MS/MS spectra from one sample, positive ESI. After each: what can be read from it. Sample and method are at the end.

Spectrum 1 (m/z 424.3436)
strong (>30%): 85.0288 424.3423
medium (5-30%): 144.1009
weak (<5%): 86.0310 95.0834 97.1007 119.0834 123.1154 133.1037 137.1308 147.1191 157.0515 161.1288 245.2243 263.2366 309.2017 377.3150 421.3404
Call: Ion formula C25H46NO4+; adduct and structure open. A better scan would help confirm this. RT = 7.2 min.
Assigned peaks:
- 424.3423 precursor
- 263.2366 C18H31O+
- 144.1009 C7H14NO2+
- 97.1007 C7H13+
- 85.0288 C4H5O2+

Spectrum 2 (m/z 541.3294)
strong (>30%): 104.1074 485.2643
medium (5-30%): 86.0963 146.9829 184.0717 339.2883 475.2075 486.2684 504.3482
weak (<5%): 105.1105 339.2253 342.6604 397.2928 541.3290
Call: Mass differences fit C4H8 to 485.2643. Small ions: 104.1074 C5H14NO+, 86.0963 C5H12N+. Often a marker: 104.1074 (choline); isomers are possible. RT = 7.2 min

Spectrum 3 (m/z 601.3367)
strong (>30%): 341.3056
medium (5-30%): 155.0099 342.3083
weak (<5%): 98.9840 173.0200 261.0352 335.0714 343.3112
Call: Likely the lipid LPI 18:0 (C27H53O12P, [M+H]+). RT = 7.4 min.
Assigned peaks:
- 341.3056 C21H41O3+
- 173.0200 C3H10O6P+
- 155.0099 C3H8O5P+

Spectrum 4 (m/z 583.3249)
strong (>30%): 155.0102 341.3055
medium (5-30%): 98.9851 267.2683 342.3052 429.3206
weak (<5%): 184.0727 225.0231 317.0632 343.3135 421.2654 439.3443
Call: Likely the lipid LPI 18:0 (C27H53O12P, [M+H-H2O]+). RT = 7.4 min.
Assigned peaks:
- 429.3206 C24H45O6+
- 341.3055 C21H41O3+
- 317.0632 C9H18O10P+
- 267.2683 C18H35O+
- 155.0102 C3H8O5P+

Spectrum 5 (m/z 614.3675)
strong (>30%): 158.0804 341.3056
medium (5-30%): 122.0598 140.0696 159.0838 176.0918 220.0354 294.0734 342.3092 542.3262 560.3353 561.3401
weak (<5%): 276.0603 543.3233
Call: Mass differences fit 3 H2O to 560.3353. Small ions: 122.0598 C7H8NO+. RT = 7.5 min

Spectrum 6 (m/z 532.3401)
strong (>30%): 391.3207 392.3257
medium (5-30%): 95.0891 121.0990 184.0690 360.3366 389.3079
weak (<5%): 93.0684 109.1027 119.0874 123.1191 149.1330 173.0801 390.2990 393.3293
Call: Best ion formula, uncertain: C27H51NO7P+. A better scan would help confirm this. RT = 7.5 min.
Assigned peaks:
- 391.3207 C25H43O3+
- 390.2990 C24H40NO3+
- 173.0801 C8H13O4+
- 149.1330 C11H17+

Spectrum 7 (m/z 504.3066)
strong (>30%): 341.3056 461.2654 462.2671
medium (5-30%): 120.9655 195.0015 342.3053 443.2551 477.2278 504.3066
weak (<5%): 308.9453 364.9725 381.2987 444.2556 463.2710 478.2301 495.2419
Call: A weak lead: LPE 18:0, C23H48NO7P, [M+Na]+. A better scan would help confirm this. RT = 7.6 min.
Assigned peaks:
- 504.3066 precursor
- 461.2654 C21H43NaO7P+
- 381.2987 C21H42NaO4+
- 341.3056 C21H41O3+

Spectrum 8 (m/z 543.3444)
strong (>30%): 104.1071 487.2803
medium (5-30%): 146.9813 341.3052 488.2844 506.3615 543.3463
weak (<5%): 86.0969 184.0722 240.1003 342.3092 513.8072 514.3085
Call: Mass differences fit C4H8 to 487.2803. Small ions: 104.1071 C5H14NO+. Often a marker: 104.1071 (choline); isomers are possible. RT = 7.7 min

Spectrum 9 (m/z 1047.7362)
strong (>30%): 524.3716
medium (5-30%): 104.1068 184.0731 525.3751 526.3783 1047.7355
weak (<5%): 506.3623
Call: Ion formula C52H109N2O14P2+; adduct and structure open. Much of the strong signal is not assigned to this ion. RT = 7.7 min

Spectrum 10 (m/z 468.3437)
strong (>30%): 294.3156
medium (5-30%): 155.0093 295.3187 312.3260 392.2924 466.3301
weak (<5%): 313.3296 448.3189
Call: Likely the lipid LPE O-18:0 (C23H50NO6P, [M+H]+). RT = 7.8 min.
Assigned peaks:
- 392.2924 C20H43NO4P+
- 312.3260 C20H42NO+
- 294.3156 C20H40N+
- 155.0093 C3H8O5P+

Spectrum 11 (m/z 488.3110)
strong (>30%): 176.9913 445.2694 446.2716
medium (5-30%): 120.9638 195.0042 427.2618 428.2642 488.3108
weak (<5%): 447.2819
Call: Likely the lipid LPE O-18:1 (C23H48NO6P, [M+Na]+). RT = 7.8 min.
Assigned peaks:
- 488.3108 precursor
- 447.2819 C21H45NaO6P+
- 445.2694 C21H43NaO6P+
- 176.9913 C3H7NaO5P+

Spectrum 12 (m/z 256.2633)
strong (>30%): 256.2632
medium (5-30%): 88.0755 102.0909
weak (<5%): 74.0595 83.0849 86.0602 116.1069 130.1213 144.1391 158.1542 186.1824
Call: [M+H]+ of C16H33NO; probably Palmitamide, CCCCCCCCCCCCCCCC(N)=O or a near isomer. Likely class: Fatty Acyls. RT = 8.3 min.
Structure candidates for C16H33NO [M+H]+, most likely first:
- Palmitamide, CCCCCCCCCCCCCCCC(N)=O, p=75%
- not listed, p=25%
Assigned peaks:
- 256.2632 precursor
- 158.1542 C9H20NO+
- 116.1069 C6H14NO+
- 102.0909 C5H12NO+
- 88.0755 C4H10NO+
- 86.0602 C4H8NO+
- 83.0849 C6H11+
- 74.0595 C3H8NO+

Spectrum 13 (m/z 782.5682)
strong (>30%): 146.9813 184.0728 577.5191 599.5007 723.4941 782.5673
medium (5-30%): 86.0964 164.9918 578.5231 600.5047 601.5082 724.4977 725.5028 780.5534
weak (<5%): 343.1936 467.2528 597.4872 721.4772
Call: Likely the lipid PC 34:1 (C42H82NO8P, [M+Na]+). RT = 8.5 min.
Assigned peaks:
- 782.5673 precursor
- 723.4941 C39H73NaO8P+
- 577.5191 C37H69O4+
- 467.2528 C23H41NaO6P+
- 164.9918 C2H7NaO5P+
- 146.9813 C2H5NaO4P+
- 86.0964 C5H12N+

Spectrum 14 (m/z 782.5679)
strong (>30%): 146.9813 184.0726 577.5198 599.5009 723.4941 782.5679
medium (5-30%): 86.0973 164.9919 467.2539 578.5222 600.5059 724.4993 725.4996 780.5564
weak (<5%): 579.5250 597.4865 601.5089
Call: Likely the lipid PC 34:1 (C42H82NO8P, [M+Na]+). RT = 9.1 min.
Assigned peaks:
- 782.5679 precursor
- 723.4941 C39H73NaO8P+
- 577.5198 C37H69O4+
- 467.2539 C23H41NaO6P+
- 164.9919 C2H7NaO5P+
- 146.9813 C2H5NaO4P+
- 86.0973 C5H12N+

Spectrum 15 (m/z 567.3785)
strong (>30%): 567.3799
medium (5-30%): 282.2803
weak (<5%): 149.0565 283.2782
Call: Best ion formula, uncertain: C29H56N2NaO5S+. Another ion of the same compound would help confirm this. RT = 9.3 min

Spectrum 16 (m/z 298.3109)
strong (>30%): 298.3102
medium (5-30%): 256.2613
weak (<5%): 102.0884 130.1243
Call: Ion formula C19H40NO+; adduct and structure open. RT = 9.3 min

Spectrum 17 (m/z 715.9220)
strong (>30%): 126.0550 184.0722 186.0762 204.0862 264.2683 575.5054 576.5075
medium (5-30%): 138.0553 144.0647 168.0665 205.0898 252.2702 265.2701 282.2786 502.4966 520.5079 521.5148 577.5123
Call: Small ions: 144.0647 C6H10NO3+, 138.0553 C7H8NO2+, 126.0550 C6H8NO2+. RT = 9.3 min

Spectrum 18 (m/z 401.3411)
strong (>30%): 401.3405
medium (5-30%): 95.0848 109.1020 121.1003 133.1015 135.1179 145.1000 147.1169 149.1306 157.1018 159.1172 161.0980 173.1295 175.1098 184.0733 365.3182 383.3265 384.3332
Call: Mass differences fit 2 H2O to 365.3182. Small ions: 159.1172 C12H15+, 147.1169 C11H15+, 133.1015 C10H13+, 121.1003 C9H13+, 95.0848 C7H11+. RT = 9.5 min

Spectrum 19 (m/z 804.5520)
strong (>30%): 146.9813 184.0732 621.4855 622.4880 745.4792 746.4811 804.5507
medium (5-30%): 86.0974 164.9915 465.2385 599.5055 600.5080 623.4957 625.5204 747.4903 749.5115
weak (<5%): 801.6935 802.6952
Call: Ion C44H80NNaO8P+, likely [M+Na]+ of C44H80NO8P; structure open. RT = 9.5 min.
Assigned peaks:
- 804.5507 precursor
- 747.4903 C41H73NaO8P+
- 746.4811 C41H72NaO8P+•
- 745.4792 C41H71NaO8P+
- 625.5204 C41H69O4+
- 164.9915 C2H7NaO5P+
- 146.9813 C2H5NaO4P+

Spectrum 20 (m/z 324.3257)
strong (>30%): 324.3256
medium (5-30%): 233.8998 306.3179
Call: Ion formula C21H42NO+; adduct and structure open. A better scan would help confirm this. RT = 9.6 min

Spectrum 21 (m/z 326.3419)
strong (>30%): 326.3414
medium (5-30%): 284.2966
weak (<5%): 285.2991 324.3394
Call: Ion formula C21H44NO+; adduct and structure open. A better scan would help confirm this. RT = 9.7 min

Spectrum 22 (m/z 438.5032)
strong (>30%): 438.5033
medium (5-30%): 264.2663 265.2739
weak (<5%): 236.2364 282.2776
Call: Best ion formula, uncertain: C30H64N+. RT = 9.7 min

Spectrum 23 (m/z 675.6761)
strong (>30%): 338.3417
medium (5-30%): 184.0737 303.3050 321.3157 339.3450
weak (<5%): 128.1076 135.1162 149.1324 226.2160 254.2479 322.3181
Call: Best ion formula, uncertain: C44H87N2O2+. RT = 9.7 min.
Assigned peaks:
- 338.3417 C22H44NO+
- 321.3157 C22H41O+
- 303.3050 C22H39+
- 135.1162 C10H15+

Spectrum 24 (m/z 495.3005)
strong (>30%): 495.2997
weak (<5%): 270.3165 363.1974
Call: Ion formula C29H45NaO3P+; adduct and structure open. Another ion of the same compound would help confirm this. RT = 9.8 min

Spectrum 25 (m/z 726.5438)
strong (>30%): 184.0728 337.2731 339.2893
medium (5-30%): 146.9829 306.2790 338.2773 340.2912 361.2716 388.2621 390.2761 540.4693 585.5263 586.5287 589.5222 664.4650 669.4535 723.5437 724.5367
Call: Best ion formula, uncertain: C41H77NO7P+. Likely class: Glycerophospholipids. RT = 10.2 min.
Assigned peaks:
- 540.4693 C40H60+•
- 390.2761 C20H41NO4P+
- 361.2716 C23H37O3+
- 339.2893 C21H39O3+
- 337.2731 C21H37O3+
- 306.2790 C20H36NO+

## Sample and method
Source given for the study: food metagenome
Acquired on: maXis
Sample: material: pinky mice (head); extract: ethanol; food type: Mouse; method: C18 RP-UHPLC, positive mode, Bruker maXis Impact; setting: food
Data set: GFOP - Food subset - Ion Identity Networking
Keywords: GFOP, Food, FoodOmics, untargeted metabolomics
